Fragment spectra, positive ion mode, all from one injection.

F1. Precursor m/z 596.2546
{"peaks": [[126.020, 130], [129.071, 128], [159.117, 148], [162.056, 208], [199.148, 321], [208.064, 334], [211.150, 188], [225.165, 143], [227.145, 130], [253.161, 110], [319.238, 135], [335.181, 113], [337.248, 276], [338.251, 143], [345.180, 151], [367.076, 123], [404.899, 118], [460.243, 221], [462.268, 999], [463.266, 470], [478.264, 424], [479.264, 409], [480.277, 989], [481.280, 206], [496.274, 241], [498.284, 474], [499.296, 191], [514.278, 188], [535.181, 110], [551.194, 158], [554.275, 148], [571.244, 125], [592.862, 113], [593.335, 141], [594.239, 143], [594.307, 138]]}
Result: Best ion formula, uncertain: C26H46NO10S2+. Elutes at 3.9 min.
Peaks:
- 551.194: C24H39O10S2+ (loss of C2H7N)
- 499.296: C26H45NO6S+•
- 480.277: C22H42NO10+
- 367.076: C13H21NO7S2+•
- 338.251: C20H36NOS+
- 335.181: C23H27S+
- 253.161: C15H25OS+
- 227.145: C13H23OS+
- 211.150: C13H23S+
- 208.064: C7H14NO4S+
- 199.148: C15H19+
- 159.117: C12H15+
Chance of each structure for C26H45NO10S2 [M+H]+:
- 3-Sulfocholyltaurine, CC(CCC(=O)NCCS(=O)(=O)O)C1CCC2C3C(O)CC4CC(OS(=O)(=O)O)CCC4(C)C3CC(O)C12C (15%)
- CC(CCC(=O)NCCS(=O)(=O)O)C1CCC2C3C(OS(=O)(=O)O)CC4CC(O)CCC4(C)C3CC(O)C12C (4%)
- CC(CCC(=O)NCCS(=O)(=O)O)C1CCC2C3C(OS(=O)(=O)O)C(O)C4CC(O)CCC4(C)C3CCC12C (4%)
- other (77%)

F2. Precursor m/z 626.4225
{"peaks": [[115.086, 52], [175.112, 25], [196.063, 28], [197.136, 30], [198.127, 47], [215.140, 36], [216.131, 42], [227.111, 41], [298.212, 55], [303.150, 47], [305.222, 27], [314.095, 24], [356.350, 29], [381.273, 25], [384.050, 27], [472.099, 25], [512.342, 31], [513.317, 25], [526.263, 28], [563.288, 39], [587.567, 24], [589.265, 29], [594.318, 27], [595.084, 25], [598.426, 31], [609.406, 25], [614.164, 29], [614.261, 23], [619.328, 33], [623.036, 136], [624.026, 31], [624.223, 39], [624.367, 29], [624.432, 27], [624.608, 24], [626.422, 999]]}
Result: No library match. Formula: undetermined. Neutral losses: CO to 598.426. By mass alone: 115.086 C5H11N2O+. Elutes at 3.8 min.

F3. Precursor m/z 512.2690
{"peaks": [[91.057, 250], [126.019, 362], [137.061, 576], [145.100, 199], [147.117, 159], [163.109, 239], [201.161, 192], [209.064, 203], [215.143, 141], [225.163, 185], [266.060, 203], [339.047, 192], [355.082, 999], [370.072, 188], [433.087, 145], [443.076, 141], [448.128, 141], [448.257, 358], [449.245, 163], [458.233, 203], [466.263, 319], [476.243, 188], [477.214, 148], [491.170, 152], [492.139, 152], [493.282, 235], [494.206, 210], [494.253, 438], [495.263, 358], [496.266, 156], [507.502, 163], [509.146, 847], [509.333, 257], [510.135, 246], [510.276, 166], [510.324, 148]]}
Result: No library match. Formula: undetermined. Neutral losses: CH2O2 to 466.263. By mass alone: 145.100 C11H13+. Elutes at 3.9 min.

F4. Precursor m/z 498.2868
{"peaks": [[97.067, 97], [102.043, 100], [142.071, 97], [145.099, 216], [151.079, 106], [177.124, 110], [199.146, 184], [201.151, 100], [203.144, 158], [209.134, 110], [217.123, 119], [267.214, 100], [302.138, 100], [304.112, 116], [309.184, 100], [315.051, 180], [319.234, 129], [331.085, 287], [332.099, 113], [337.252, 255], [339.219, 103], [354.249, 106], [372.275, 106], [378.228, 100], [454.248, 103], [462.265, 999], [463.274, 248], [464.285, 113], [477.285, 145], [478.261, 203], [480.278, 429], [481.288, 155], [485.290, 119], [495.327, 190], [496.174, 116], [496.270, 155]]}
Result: Composition C26H44NO6S+; not identified further. Elutes at 4.2 min.

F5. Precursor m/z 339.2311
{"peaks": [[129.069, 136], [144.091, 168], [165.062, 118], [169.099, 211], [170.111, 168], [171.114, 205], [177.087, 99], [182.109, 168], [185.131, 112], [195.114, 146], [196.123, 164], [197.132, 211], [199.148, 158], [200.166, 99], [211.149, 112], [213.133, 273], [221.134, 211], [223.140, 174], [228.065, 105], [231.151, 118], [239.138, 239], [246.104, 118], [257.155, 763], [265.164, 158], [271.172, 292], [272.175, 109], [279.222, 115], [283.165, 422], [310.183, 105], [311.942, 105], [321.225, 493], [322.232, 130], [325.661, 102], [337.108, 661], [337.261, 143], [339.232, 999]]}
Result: Best ion formula, uncertain: C23H31O2+. Elutes at 4.3 min.

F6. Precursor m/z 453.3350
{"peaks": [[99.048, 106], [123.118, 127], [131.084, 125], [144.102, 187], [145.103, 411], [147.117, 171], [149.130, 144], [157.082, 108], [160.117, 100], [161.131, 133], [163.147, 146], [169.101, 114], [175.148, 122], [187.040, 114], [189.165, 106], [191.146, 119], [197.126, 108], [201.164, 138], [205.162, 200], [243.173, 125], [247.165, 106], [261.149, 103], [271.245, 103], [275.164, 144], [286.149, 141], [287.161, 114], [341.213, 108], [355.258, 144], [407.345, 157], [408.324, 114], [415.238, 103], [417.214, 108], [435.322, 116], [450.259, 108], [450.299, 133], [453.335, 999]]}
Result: Best ion formula, uncertain: C30H45O3+. Elutes at 4.3 min.

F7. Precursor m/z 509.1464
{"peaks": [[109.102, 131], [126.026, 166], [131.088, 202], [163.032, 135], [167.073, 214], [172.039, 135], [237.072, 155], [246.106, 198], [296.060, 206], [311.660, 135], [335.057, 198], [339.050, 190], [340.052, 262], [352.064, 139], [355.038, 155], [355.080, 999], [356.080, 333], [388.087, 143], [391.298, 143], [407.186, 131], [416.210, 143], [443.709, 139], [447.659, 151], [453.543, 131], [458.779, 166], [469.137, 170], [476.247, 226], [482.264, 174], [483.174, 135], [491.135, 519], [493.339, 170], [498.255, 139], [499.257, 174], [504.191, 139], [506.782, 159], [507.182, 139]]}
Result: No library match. Formula: undetermined. Neutral losses: H2O to 491.135. By mass alone: 109.102 C8H13+. Elutes at 3.9 min.

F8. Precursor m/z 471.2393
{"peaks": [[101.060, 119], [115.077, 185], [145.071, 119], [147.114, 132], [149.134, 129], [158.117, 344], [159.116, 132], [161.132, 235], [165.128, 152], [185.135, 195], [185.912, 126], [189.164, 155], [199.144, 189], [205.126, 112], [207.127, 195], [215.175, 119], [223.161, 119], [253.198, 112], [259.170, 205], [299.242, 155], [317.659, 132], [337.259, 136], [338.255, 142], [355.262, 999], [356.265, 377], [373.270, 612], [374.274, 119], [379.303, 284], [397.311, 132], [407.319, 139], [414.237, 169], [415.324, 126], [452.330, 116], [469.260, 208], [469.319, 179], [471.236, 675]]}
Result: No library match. Formula: undetermined. By mass alone: 161.132 C12H17+, 159.116 C12H15+, 101.060 C5H9O2+. Elutes at 4.3 min.

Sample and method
Species: Mus musculus
MS platform: Bruker impact HD (Q-TOF)
Preparation in this study: Untargeted LC-MS/MS on a Bruker impact HD Q-TOF of extracts from maternal and fetal tissues, serum, urine, feces and cecal content.
Material: feces
Time: embryonic day 17.5
Study: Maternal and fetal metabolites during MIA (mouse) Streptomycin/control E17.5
